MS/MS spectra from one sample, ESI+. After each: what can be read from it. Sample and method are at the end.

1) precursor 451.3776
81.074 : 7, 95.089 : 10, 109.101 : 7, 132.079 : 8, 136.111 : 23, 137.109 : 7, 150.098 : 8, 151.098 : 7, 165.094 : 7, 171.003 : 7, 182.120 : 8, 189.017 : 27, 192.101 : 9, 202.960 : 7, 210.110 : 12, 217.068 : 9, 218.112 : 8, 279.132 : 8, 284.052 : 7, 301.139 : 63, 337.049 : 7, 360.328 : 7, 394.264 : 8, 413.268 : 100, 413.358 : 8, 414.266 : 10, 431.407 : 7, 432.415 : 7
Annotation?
Small ions: 136.111 C9H14N+, 109.101 C8H13+. No formula scored well. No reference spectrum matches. tR 9.8 min.

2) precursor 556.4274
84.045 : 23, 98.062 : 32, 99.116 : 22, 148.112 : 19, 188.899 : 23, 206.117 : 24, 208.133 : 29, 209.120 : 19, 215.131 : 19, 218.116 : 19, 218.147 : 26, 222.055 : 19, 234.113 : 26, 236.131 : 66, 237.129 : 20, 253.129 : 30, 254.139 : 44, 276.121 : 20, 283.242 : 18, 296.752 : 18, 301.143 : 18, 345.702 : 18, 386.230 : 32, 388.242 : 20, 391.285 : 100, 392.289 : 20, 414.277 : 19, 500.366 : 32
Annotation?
Losses from the precursor: C4H8 to 500.366. Small ions: 148.112 C10H14N+, 99.116 C7H15+, 84.045 C4H6NO+. Possible markers: 84.045 (glutamate or glutamine fragment). No formula scored well. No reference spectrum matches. tR 9.8 min.

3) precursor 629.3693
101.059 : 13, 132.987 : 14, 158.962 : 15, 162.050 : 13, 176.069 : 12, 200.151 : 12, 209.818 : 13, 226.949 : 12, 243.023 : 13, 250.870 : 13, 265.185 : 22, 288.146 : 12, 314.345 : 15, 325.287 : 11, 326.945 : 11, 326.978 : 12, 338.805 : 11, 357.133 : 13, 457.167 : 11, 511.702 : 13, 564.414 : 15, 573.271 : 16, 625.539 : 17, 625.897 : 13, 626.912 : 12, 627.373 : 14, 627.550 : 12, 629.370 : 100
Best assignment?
Tentative composition C37H49N4O5+. tR 11.5 min.

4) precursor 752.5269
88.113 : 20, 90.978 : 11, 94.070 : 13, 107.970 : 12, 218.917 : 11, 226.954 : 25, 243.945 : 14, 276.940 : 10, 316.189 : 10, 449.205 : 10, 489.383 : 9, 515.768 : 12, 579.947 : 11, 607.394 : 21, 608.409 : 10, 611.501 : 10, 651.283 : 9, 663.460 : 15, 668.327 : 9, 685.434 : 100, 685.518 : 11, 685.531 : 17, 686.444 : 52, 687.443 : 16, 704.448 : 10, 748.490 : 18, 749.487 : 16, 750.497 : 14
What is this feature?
Tentative composition C40H76NNaO8P+. Another ion of the same compound would help confirm this. Much of the strong signal is not assigned to this ion. tR 13.2 min.

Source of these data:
Source given for the study: Homo sapiens
MS platform: maXis
Preparation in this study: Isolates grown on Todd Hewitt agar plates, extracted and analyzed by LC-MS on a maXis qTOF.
Medium: Todd Hewitt agar
Material: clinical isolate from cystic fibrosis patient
Project: CF Strains Todd Hewitt Agar
Accession: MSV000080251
